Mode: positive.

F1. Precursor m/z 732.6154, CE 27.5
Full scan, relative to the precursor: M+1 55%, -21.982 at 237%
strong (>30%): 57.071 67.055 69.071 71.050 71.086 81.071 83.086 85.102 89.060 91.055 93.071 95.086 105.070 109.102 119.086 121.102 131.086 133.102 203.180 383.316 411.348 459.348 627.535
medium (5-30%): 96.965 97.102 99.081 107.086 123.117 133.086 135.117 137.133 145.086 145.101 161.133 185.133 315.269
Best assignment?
Tentative composition C43H83NNaO6+. This ion alone may not settle the call. Confidence 0.71. RT 14.8 min.
Assigned peaks: 57.071 C4H9+; 67.055 C5H7+; 69.071 C5H9+; 71.050 C4H7O+; 71.086 C5H11+; 81.071 C6H9+; 83.086 C6H11+; 85.102 C6H13+; 91.055 C7H7+; 93.071 C7H9+; 95.086 C7H11+; 97.102 C7H13+; 99.081 C6H11O+; 105.070 C8H9+; 107.086 C8H11+; 109.102 C8H13+; 119.086 C9H11+; 131.086 C10H11+; 133.102 C10H13+; 137.133 C10H17+; 145.086 C7H13O3+; 145.101 C11H13+; 161.133 C12H17+; 185.133 C14H17+; 203.180 C15H23+; 315.269 C22H35O+; 459.348 C27H48NaO4+; 627.535 C39H72NaO4+

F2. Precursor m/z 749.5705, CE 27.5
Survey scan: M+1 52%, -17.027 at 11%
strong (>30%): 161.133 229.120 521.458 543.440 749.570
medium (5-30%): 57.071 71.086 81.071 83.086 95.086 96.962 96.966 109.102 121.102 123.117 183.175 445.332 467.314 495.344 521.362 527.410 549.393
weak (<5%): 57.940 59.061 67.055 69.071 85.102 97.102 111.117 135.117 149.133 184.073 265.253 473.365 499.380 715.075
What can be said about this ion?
Tentative composition C46H78NaO6+. RT 15.0 min.
Assigned peaks: 57.071 C4H9+; 67.055 C5H7+; 69.071 C5H9+; 71.086 C5H11+; 81.071 C6H9+; 83.086 C6H11+; 85.102 C6H13+; 95.086 C7H11+; 97.102 C7H13+; 109.102 C8H13+; 149.133 C11H17+; 161.133 C12H17+; 183.175 C12H23O+; 229.120 C13H18NaO2+; 265.253 C18H33O+; 467.314 C28H44NaO4+; 473.365 C30H49O4+; 521.362 C32H50NaO4+; 527.410 C32H56NaO4+; 543.440 C33H60NaO4+; 549.393 C34H54NaO4+; 749.570 C46H78NaO6+ (precursor)

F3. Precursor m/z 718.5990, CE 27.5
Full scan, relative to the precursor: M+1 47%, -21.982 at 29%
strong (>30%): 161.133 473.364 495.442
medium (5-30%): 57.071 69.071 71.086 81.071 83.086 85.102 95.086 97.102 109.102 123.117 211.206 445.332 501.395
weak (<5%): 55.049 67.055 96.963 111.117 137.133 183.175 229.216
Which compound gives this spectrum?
Tentative composition C44H80NO6+. RT 15.0 min.
Assigned peaks: 57.071 C4H9+; 69.071 C5H9+; 71.086 C5H11+; 81.071 C6H9+; 83.086 C6H11+; 85.102 C6H13+; 95.086 C7H11+; 97.102 C7H13+; 109.102 C8H13+; 111.117 C8H15+; 161.133 C12H17+; 211.206 C14H27O+; 445.332 C28H45O4+; 473.364 C30H49O4+; 495.442 C31H59O4+; 501.395 C32H53O4+

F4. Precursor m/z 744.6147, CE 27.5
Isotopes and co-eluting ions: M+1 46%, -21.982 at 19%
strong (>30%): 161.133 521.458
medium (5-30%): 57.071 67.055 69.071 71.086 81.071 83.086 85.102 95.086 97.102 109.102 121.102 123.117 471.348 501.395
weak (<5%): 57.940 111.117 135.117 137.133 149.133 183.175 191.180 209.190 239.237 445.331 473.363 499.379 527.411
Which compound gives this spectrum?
Ion C46H82NO6+, likely [M+NH4]+ of C46H78O6; structure open. Confidence 0.80. RT 15.1 min.
Assigned peaks: 57.071 C4H9+; 67.055 C5H7+; 69.071 C5H9+; 71.086 C5H11+; 81.071 C6H9+; 83.086 C6H11+; 85.102 C6H13+; 95.086 C7H11+; 97.102 C7H13+; 109.102 C8H13+; 161.133 C12H17+; 209.190 C14H25O+; 471.348 C30H47O4+; 501.395 C32H53O4+; 521.458 C33H61O4+; 527.411 C34H55O4+

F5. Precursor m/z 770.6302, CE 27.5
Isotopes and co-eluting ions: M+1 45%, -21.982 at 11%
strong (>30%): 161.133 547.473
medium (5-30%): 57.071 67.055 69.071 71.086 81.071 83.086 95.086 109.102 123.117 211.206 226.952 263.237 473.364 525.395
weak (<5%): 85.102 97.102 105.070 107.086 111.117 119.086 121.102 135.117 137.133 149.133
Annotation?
Tentative composition C48H84NO6+. RT 15.1 min.
Assigned peaks: 57.071 C4H9+; 67.055 C5H7+; 69.071 C5H9+; 71.086 C5H11+; 81.071 C6H9+; 83.086 C6H11+; 85.102 C6H13+; 95.086 C7H11+; 97.102 C7H13+; 109.102 C8H13+; 111.117 C8H15+; 161.133 C12H17+; 211.206 C14H27O+; 263.237 C18H31O+; 473.364 C30H49O4+; 525.395 C34H53O4+; 547.473 C35H63O4+

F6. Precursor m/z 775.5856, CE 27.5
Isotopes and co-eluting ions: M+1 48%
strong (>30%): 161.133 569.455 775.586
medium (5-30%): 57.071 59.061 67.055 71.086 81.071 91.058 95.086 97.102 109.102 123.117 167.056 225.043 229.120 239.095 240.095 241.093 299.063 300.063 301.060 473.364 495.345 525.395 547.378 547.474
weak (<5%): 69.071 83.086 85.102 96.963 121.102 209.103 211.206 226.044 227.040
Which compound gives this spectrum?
Tentative composition C48H80NaO6+. RT 15.2 min.
Assigned peaks: 57.071 C4H9+; 67.055 C5H7+; 69.071 C5H9+; 71.086 C5H11+; 81.071 C6H9+; 83.086 C6H11+; 85.102 C6H13+; 95.086 C7H11+; 97.102 C7H13+; 109.102 C8H13+; 161.133 C12H17+; 167.056 C5H11O6+; 209.103 C8H17O6+; 211.206 C14H27O+; 229.120 C13H18NaO2+; 240.095 C19H12+•; 495.345 C30H48NaO4+; 547.378 C34H52NaO4+; 569.455 C35H62NaO4+; 775.586 C48H80NaO6+ (precursor)

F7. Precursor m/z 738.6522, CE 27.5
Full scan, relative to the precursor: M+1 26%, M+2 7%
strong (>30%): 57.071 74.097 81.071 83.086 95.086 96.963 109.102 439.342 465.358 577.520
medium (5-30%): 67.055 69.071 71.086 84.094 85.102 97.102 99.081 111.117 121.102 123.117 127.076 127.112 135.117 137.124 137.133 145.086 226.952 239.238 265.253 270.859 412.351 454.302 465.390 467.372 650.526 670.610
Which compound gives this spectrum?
Low-mass fragments fit 145.086 C7H13O3+, 137.133 C10H17+, 111.117 C8H15+, 109.102 C8H13+, 99.081 C6H11O+, 97.102 C7H13+, 95.086 C7H11+, 85.102 C6H13+, 83.086 C6H11+, 81.071 C6H9+, 74.097 C4H12N+, 71.086 C5H11+, 69.071 C5H9+, 67.055 C5H7+, 57.071 C4H9+. RT 15.3 min.

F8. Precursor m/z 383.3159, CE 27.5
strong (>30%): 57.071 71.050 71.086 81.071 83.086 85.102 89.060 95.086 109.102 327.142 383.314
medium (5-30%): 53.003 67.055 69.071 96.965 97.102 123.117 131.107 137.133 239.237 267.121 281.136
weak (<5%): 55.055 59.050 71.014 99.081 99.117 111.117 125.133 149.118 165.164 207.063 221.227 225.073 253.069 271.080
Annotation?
Ion C23H43O4+, likely [M+H-H2O]+ of C23H44O5; structure open. Confidence 0.79. The spectrum may be mixed. RT 15.4 min.
Assigned peaks: 53.003 C3HO+; 57.071 C4H9+; 67.055 C5H7+; 69.071 C5H9+; 71.050 C4H7O+; 71.086 C5H11+; 81.071 C6H9+; 83.086 C6H11+; 85.102 C6H13+; 95.086 C7H11+; 97.102 C7H13+; 99.081 C6H11O+; 99.117 C7H15+; 109.102 C8H13+; 111.117 C8H15+; 131.107 C7H15O2+; 137.133 C10H17+; 149.118 C7H17O3+; 239.237 C16H31O+; 383.314 C23H43O4+ (precursor)

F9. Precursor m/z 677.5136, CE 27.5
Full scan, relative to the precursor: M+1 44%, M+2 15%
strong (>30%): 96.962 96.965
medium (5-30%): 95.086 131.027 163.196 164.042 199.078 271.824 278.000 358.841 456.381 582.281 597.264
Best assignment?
Ion formula C39H74KO6+; adduct and structure open. This ion alone may not settle the call. Much of the strong signal is not assigned to this ion. RT 15.5 min.

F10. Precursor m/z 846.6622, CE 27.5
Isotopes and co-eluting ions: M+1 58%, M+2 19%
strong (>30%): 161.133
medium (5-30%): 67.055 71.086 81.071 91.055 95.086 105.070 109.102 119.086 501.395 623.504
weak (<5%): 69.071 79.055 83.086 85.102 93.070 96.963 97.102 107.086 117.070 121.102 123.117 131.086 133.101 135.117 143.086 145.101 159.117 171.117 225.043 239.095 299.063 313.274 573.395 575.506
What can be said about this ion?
Tentative composition C54H88NO6+. RT 15.7 min.
Assigned peaks: 67.055 C5H7+; 71.086 C5H11+; 81.071 C6H9+; 83.086 C6H11+; 85.102 C6H13+; 91.055 C7H7+; 93.070 C7H9+; 95.086 C7H11+; 105.070 C8H9+; 109.102 C8H13+; 119.086 C9H11+; 131.086 C10H11+; 161.133 C12H17+; 501.395 C32H53O4+; 573.395 C38H53O4+; 623.504 C41H67O4+

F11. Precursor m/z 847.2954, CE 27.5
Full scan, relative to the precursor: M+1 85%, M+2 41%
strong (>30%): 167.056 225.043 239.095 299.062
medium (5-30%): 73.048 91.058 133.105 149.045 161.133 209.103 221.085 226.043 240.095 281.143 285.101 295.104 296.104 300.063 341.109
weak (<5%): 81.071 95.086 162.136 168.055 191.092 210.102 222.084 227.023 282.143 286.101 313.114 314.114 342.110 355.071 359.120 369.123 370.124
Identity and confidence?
Likely siloxane background ion. Confidence 0.95. RT 15.8 min.

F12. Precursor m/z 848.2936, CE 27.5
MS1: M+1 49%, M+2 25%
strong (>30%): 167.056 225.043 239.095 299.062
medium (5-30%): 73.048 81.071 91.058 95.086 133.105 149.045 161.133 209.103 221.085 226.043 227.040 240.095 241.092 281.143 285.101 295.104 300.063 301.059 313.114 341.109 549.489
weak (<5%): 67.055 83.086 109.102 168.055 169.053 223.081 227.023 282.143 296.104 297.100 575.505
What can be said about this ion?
Low-mass fragments fit 161.133 C12H17+, 149.045 C5H9O5+, 95.086 C7H11+, 81.071 C6H9+. RT 15.8 min.

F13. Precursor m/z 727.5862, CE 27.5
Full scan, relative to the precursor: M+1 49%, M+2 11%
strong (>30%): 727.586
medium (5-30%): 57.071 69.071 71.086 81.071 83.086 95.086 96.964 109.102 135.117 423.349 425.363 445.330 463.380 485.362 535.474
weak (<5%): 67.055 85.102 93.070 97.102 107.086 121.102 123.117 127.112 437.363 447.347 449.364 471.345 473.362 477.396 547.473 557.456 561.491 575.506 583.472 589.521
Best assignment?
Ion C44H80NaO6+, likely [M+Na]+ of C44H80O6; structure open. Confidence 0.85. RT 15.8 min.
Assigned peaks: 57.071 C4H9+; 67.055 C5H7+; 69.071 C5H9+; 71.086 C5H11+; 81.071 C6H9+; 83.086 C6H11+; 85.102 C6H13+; 93.070 C7H9+; 95.086 C7H11+; 97.102 C7H13+; 107.086 C8H11+; 109.102 C8H13+; 127.112 C8H15O+; 423.349 C26H47O4+; 425.363 C24H50NaO4+; 445.330 C26H46NaO4+; 447.347 C26H48NaO4+; 463.380 C29H51O4+; 471.345 C28H48NaO4+; 473.362 C28H50NaO4+; 477.396 C30H53O4+; 485.362 C29H50NaO4+; 557.456 C34H62NaO4+; 561.491 C36H65O4+; 583.472 C36H64NaO4+; 727.586 C44H80NaO6+ (precursor)

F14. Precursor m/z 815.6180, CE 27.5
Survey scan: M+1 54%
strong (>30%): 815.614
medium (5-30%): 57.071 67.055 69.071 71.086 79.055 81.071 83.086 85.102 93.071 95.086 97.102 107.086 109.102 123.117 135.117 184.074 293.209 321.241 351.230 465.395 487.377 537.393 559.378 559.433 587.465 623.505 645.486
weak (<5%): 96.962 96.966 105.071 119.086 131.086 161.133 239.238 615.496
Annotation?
Low-mass fragments fit 161.133 C12H17+, 131.086 C10H11+, 119.086 C9H11+, 109.102 C8H13+, 107.086 C8H11+, 105.071 C8H9+, 97.102 C7H13+, 95.086 C7H11+, 93.071 C7H9+, 85.102 C6H13+, 83.086 C6H11+, 81.071 C6H9+, 79.055 C6H7+, 71.086 C5H11+, 69.071 C5H9+, 67.055 C5H7+, 57.071 C4H9+. RT 15.9 min.

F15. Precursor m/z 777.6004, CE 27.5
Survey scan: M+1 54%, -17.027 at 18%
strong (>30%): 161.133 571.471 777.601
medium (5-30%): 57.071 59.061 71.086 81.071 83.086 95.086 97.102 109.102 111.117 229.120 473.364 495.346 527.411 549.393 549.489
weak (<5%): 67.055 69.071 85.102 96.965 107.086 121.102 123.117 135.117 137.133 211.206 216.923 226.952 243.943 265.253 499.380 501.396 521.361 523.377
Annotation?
Tentative composition C48H82NaO6+. RT 16.2 min.
Assigned peaks: 57.071 C4H9+; 67.055 C5H7+; 69.071 C5H9+; 71.086 C5H11+; 81.071 C6H9+; 83.086 C6H11+; 85.102 C6H13+; 95.086 C7H11+; 97.102 C7H13+; 109.102 C8H13+; 111.117 C8H15+; 161.133 C12H17+; 211.206 C14H27O+; 229.120 C13H18NaO2+; 265.253 C18H33O+; 495.346 C30H48NaO4+; 521.361 C32H50NaO4+; 523.377 C32H52NaO4+; 549.393 C34H54NaO4+; 571.471 C35H64NaO4+; 777.601 C48H82NaO6+ (precursor)

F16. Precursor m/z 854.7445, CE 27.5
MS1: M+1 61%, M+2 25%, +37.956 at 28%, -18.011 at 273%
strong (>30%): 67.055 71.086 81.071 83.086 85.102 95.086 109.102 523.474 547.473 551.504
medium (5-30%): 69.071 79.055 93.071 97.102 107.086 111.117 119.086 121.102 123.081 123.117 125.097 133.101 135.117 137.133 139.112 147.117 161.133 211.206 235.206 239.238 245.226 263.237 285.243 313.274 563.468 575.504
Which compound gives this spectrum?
Low-mass fragments fit 161.133 C12H17+, 147.117 C11H15+, 137.133 C10H17+, 133.101 C10H13+, 125.097 C8H13O+, 123.081 C8H11O+, 119.086 C9H11+, 111.117 C8H15+, 109.102 C8H13+, 107.086 C8H11+, 97.102 C7H13+, 95.086 C7H11+, 93.071 C7H9+, 85.102 C6H13+, 83.086 C6H11+, 81.071 C6H9+, 79.055 C6H7+, 71.086 C5H11+, 69.071 C5H9+, 67.055 C5H7+. RT 16.2 min.

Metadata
Species: Homo sapiens
Acquired on: Thermo Q Exactive Orbitrap
This injection: material: adipose tissue; clinical group: healthy; extract: hexane phase (neutral lipids); sample source: Abdominal WAT; extraction phase: HEX; chromatography: Reversed phase; Thermo Accucore C18 (150 x 2.1mm,2.6um)
Title: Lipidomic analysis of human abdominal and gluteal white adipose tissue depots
